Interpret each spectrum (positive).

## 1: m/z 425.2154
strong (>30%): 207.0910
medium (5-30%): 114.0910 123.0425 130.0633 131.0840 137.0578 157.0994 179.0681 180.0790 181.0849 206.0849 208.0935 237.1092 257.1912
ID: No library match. Formula: undetermined. Small ions: 114.0910 C6H12NO+. Retention 5.6 min.

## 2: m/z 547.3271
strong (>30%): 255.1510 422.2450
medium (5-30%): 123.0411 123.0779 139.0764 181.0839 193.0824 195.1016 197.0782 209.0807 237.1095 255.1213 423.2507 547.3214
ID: Likely formula C32H42N4O4 ([M+H]+, ion C32H43N4O4+). Class: Tetrapyrroles and derivatives. A better scan would help confirm this. (p = 0.75). Retention 5.7 min.
Fragment ions: 422.2450: C27H34O4+• | 547.3214: C32H43N4O4+ precursor

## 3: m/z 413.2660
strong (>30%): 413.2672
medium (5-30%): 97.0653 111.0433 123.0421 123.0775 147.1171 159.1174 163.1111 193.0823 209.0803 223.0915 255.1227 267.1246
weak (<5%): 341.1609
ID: Best ion formula, uncertain: C24H38NaO4+. (p = 0.80). Retention 6.0 min.
Fragment ions: 97.0653: C6H9O+ | 111.0433: C6H7O2+ | 147.1171: C11H15+ | 159.1174: C12H15+ | 163.1111: C11H15O+ | 193.0823: C9H14NaO3+ | 413.2672: C24H38NaO4+ precursor

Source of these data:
Study organism: Homo sapiens
Mass spectrometer: maXis
Run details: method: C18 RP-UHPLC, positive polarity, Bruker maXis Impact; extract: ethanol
Data set: CIAO C18-LC-MS/MS Positive Polarity
